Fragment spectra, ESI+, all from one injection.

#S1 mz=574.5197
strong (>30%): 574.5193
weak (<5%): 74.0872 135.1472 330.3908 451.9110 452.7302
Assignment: Ion formula C35H69NNaO3+; adduct and structure open. Another ion of the same compound would help confirm this. Eluted at 6.1 min. Energy setting: 30.

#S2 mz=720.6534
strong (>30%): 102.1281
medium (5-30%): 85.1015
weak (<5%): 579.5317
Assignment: Low-mass fragments fit 102.1281 C6H16N+, 85.1015 C6H13+. Tentative formulas, best first: C45H86NO5+ 0.76. Eluted at 6.5 min. Energy setting: 30.

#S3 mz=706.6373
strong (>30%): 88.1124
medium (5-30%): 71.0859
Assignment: Low-mass fragments fit 88.1124 C5H14N+, 71.0859 C5H11+. Tentative formulas, best first: C44H84NO5+ 0.87. Eluted at 6.6 min. Energy setting: 30.

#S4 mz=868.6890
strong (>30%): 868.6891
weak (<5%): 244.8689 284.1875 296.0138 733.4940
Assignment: Ion formula C48H95NNaO10+; adduct and structure open. Another ion of the same compound would help confirm this. Eluted at 7.3 min. Energy setting: 30.

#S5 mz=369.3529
strong (>30%): 147.1178 [C11H15+] 369.3531 [C27H45+ precursor]
medium (5-30%): 81.0701 [C6H9+] 95.0857 [C7H11+] 109.1017 [C8H13+] 123.1172 [C9H15+] 133.1016 [C10H13+] 135.1178 [C10H15+] 161.1336 [C12H17+] 175.1491 [C13H19+ loss of C14H26]
Assignment: Tentatively 5-beta-cholestan-3-beta,6-beta-diol, CC(C)CCCC(C)C1CCC2C3CC(O)C4CC(O)CCC4(C)C3CCC12C or a related isomer (C27H48O2, [M+H-2H2O]+). Class: Steroids and steroid derivatives. Eluted at 7.8 min. Energy setting: 30.
Ranked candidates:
- Cholesterol, CC(C)CCCC(C)C1CCC2C3CC=C4CC(O)CCC4(C)C3CCC12C as [M+H-H2O]+, p=0.30
- 5-beta-cholestan-3-beta,6-beta-diol, CC(C)CCCC(C)C1CCC2C3CC(O)C4CC(O)CCC4(C)C3CCC12C as [M+H-2H2O]+, p=0.05
- none of these, p=0.65

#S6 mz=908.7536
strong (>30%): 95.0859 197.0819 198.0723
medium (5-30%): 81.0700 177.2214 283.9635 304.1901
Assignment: Low-mass fragments fit 95.0859 C7H11+, 81.0700 C6H9+. Eluted at 9.5 min. Energy setting: 30.

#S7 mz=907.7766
strong (>30%): 907.7761 [C57H104NaO6+ precursor]
medium (5-30%): 603.5373 [C39H71O4+] 625.5188 [C39H70NaO4+]
weak (<5%): 81.0701 [C6H9+] 83.0858 [C6H11+] 95.0859 [C7H11+] 97.1015 [C7H13+] 100.8595 109.1020 [C8H13+] 121.1017 [C9H13+]
Assignment: C57H104NaO6+; most likely C57H104O6 as [M+Na]+. No structure assigned. Eluted at 11.0 min. Energy setting: 30.

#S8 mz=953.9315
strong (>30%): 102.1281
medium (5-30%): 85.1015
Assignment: Low-mass fragments fit 102.1281 C6H16N+, 85.1015 C6H13+. Eluted at 11.2 min. Energy setting: 30.

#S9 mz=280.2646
strong (>30%): 81.0702 [C6H9+ loss of C12H25NO] 83.0858 [C6H11+ loss of C12H23NO] 95.0859 [C7H11+ loss of C11H23NO] 97.1016 [C7H13+ loss of C11H21NO] 109.1015 [C8H13+ loss of C10H21NO] 149.0240 150.0273 245.2274 [C18H29+ loss of H2O + NH3] 263.2381 [C18H31O+ loss of NH3] 280.2656 [C18H34NO+ precursor]
Assignment: Tentatively the lipid FA 18:2 amide (C18H33NO, [M+H]+). Eluted at 12.3 min. Energy setting: 30.

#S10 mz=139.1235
strong (>30%): 139.1235 [C8H15N2+ precursor]
medium (5-30%): 83.0607 [C4H7N2+ loss of C4H8] 110.0843
weak (<5%): 96.0686 109.0765 [C6H9N2+ loss of C2H6]
Assignment: Ion formula C8H15N2+; adduct and structure open. Eluted at 12.7 min. Energy setting: 30.
Ranked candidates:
- C4mim, CCCCn1cc[n+](C)c1 as [M]+, p=0.20
- 5-butan-2-yl-2-methyl-1H-imidazole, CCC(C)c1cnc(C)[nH]1 as [M+H]+, p=0.09
- 5-butan-2-yl-1-methylimidazole, CCC(C)c1cncn1C as [M+H]+, p=0.05
- none of these, p=0.66

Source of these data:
Organism: Homo sapiens
Acquired on: Thermo Q Exactive Plus Orbitrap
This injection: method: CSH, positive mode; material: jejunum lumen supernatant; time: time point 9; factor: Time point 9
Study: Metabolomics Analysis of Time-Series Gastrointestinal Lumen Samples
